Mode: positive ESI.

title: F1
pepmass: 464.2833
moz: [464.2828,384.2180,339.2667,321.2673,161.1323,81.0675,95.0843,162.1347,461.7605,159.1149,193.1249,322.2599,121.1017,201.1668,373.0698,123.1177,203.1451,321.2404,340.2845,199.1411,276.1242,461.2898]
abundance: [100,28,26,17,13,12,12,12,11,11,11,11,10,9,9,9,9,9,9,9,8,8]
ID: Ion formula probably C26H42NO4S+. RT = 364 s

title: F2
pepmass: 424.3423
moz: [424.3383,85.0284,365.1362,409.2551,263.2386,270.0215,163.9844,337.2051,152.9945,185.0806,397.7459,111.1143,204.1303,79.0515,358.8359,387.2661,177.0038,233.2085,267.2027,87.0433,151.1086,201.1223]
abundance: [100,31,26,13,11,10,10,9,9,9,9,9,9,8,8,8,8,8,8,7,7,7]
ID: Small ions: 87.0433 C4H7O2+, 85.0284 C4H5O2+. RT = 351 s

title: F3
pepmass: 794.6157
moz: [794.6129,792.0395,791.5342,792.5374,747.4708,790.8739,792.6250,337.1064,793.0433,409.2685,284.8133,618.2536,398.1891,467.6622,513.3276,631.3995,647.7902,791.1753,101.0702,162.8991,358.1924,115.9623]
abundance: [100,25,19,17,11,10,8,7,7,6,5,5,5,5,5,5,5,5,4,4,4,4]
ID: Small ions: 101.0702 C4H9N2O+. RT = 588 s

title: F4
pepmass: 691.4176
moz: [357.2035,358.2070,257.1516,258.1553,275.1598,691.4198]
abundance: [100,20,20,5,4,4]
ann: ["C20H30NaO4+",null,"C15H22NaO2+",null,null,"C40H60NaO8+ (precursor)"]
ID: Ion formula probably C40H60NaO8+. Class: Prenol lipids. RT = 346 s

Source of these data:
Species: Homo sapiens
Mass spectrometer: maXis
Material: feces
Project: Danone fermentation study
